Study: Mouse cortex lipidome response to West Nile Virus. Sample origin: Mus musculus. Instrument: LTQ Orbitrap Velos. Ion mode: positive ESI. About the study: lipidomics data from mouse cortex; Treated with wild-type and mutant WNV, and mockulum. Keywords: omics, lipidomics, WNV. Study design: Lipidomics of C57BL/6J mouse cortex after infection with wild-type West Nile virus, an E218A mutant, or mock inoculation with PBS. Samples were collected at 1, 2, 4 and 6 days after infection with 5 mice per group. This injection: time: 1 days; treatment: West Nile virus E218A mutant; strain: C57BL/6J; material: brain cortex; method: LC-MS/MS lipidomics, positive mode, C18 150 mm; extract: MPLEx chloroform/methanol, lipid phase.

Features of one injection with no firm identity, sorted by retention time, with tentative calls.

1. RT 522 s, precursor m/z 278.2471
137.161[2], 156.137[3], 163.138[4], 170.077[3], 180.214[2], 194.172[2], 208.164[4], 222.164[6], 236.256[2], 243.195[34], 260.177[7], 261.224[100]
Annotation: The ion is C18H32NO+. This scan alone may not settle the call.

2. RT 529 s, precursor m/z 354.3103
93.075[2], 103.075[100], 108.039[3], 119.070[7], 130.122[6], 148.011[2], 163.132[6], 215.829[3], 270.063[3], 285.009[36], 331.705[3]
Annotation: Likely siloxane background ion. This scan alone may not settle the call.

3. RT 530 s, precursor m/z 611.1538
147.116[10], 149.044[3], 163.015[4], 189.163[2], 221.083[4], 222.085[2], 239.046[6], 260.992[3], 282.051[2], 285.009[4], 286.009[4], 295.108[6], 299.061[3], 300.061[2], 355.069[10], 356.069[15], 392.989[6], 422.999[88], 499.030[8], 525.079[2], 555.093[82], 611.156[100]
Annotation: Neutral losses: C4H8 to 555.093. Low-mass fragments fit 147.116 C11H15+.

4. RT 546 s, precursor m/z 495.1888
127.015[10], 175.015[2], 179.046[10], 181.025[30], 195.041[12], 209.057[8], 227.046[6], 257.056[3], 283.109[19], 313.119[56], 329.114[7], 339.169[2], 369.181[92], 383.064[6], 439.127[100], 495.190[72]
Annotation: Neutral losses: C4H8 to 439.127. Candidate ion formulas, none certain: C21H37O9P2+, score 0.63. If right, neutral C21H36O9P2, [M+H]+. If C21H37O9P2+: fragment formulas: 439.127 C17H29O9P2+, 383.064 C13H21O9P2+, 369.181 C19H30O5P+, 329.114 C15H22O6P+, 313.119 C15H22O5P+, 283.109 C14H20O4P+, 227.046 C10H12O4P+, 209.057 C7H14O5P+, 195.041 C6H12O5P+, 181.025 C5H10O5P+, 179.046 C6H12O4P+, 127.015 C2H8O4P+.

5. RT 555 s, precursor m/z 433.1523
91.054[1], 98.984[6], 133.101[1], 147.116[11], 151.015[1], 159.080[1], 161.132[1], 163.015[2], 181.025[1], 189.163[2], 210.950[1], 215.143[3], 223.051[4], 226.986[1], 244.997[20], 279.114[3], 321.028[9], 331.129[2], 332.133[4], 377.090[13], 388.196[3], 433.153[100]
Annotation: Neutral losses: C4H8 to 377.090. Low-mass fragments fit 161.132 C12H17+, 147.116 C11H15+. Candidate ion formulas, none certain: C24H27NaO4P+, score 0.14.

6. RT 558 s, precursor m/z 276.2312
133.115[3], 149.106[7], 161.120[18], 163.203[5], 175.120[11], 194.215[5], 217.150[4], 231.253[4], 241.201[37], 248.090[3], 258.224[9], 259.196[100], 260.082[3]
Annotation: The ion is C18H30NO+. This scan alone may not settle the call. Some main peaks are unassigned, so the spectrum may be mixed.

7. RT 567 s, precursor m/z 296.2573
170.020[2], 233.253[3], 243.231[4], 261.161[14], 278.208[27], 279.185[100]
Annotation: Tentative composition C18H34NO2+. Another ion of the same compound would help confirm this. Some main peaks are unassigned, so the spectrum may be mixed.

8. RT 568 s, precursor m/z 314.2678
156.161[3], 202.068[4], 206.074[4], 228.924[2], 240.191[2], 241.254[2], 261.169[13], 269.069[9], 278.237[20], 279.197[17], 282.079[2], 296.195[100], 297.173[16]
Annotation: Tentative composition C18H36NO3+. Some main peaks are unassigned, so the spectrum may be mixed.

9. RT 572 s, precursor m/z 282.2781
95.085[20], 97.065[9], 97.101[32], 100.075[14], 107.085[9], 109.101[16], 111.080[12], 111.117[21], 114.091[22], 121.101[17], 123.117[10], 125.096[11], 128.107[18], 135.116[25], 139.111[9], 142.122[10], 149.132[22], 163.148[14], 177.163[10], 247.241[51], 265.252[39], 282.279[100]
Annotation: Tentatively the lipid FA 18:1 amide (C18H35NO, [M+H]+).
Fragment ions: 282.279 precursor; 265.252 C18H33O+; 247.241 C18H31+; 149.132 C11H17+; 142.122 C8H16NO+; 139.111 C9H15O+; 135.116 C10H15+; 128.107 C7H14NO+; 125.096 C8H13O+; 123.117 C9H15+; 121.101 C9H13+; 114.091 C6H12NO+; 111.117 C8H15+; 111.080 C7H11O+; 109.101 C8H13+; 107.085 C8H11+; 100.075 C5H10NO+; 97.101 C7H13+; 97.065 C6H9O+; 95.085 C7H11+

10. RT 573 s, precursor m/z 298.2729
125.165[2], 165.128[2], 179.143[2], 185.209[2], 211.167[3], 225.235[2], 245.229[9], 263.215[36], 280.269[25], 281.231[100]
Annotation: Tentative composition C18H36NO2+. Another ion of the same compound would help confirm this. Some main peaks are unassigned, so the spectrum may be mixed.

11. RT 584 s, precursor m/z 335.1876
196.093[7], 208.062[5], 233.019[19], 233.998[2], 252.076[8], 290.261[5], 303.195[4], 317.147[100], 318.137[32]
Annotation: The ion is C19H28ClN2O+. This scan alone may not settle the call. Some main peaks are unassigned, so the spectrum may be mixed.

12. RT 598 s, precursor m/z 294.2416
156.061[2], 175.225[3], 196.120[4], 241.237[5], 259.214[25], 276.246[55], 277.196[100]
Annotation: The ion is C18H32NO2+. This scan alone may not settle the call. Some main peaks are unassigned, so the spectrum may be mixed.

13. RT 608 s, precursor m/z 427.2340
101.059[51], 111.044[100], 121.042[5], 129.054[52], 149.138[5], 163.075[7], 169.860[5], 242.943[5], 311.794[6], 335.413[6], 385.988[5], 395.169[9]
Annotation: Low-mass fragments fit 111.044 C6H7O2+, 101.059 C5H9O2+. Candidate ion formulas, none certain: C19H41O6P2+, score 0.10; C22H36ClN2O4+, score 0.09.

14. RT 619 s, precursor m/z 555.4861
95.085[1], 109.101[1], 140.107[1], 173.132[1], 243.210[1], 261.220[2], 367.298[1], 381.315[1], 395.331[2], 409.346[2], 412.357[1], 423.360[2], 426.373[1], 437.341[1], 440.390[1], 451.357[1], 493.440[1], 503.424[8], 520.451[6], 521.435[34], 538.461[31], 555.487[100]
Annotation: Tentative composition C36H63N2O2+. This scan alone may not settle the call.

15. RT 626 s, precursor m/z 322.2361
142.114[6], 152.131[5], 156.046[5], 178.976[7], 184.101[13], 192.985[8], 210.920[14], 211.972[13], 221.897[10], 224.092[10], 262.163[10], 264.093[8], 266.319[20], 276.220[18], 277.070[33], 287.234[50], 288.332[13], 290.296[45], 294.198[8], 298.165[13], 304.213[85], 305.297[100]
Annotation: Tentative composition C19H32NO3+. Some main peaks are unassigned, so the spectrum may be mixed.

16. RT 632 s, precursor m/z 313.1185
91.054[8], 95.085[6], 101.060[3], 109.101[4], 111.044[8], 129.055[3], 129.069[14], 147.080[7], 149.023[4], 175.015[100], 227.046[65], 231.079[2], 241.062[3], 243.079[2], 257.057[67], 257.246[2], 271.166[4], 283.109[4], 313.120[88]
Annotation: Neutral losses: C4H8 to 257.057. Candidate ion formulas, none certain: C15H22O5P+, score 0.64. If right, neutral C15H21O5P, [M+H]+. If C15H22O5P+: peaks explained: 283.109 C14H20O4P+, 257.057 C11H14O5P+, 227.046 C10H12O4P+, 175.015 C6H8O4P+, 147.080 C10H11O+, 129.069 C10H9+, 111.044 C6H7O2+, 109.101 C8H13+, 95.085 C7H11+, 91.054 C7H7+.

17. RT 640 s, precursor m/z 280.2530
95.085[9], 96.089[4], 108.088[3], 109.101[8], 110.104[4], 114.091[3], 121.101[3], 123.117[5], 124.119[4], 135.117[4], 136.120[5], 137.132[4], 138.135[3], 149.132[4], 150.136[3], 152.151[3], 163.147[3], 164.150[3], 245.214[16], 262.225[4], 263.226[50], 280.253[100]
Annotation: No annotation.

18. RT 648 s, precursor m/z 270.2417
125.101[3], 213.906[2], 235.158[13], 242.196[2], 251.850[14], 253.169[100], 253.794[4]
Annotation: Tentative composition C16H32NO2+. Some main peaks are unassigned, so the spectrum may be mixed.

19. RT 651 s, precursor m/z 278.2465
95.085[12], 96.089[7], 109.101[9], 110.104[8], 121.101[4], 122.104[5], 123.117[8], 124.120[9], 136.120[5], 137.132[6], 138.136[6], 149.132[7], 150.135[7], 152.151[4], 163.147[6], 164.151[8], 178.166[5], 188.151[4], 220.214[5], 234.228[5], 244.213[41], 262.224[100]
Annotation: The ion is C18H32NO+. This scan alone may not settle the call. Some main peaks are unassigned, so the spectrum may be mixed.

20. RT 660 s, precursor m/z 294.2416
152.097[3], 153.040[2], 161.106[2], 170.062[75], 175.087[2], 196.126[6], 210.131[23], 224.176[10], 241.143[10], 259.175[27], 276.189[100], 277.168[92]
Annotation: The ion is C18H32NO2+. This scan alone may not settle the call. Some main peaks are unassigned, so the spectrum may be mixed.

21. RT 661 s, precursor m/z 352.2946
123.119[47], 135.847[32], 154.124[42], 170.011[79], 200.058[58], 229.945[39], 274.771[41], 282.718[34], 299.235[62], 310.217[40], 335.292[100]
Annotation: Tentative composition C20H38N3O2+. This scan alone may not settle the call.

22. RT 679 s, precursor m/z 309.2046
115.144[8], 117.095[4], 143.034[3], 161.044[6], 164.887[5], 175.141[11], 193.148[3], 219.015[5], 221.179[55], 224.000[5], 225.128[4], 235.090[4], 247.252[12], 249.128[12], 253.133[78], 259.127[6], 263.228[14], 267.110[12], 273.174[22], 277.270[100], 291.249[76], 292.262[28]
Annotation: The ion is C18H29O4+. This scan alone may not settle the call. Some main peaks are unassigned, so the spectrum may be mixed.
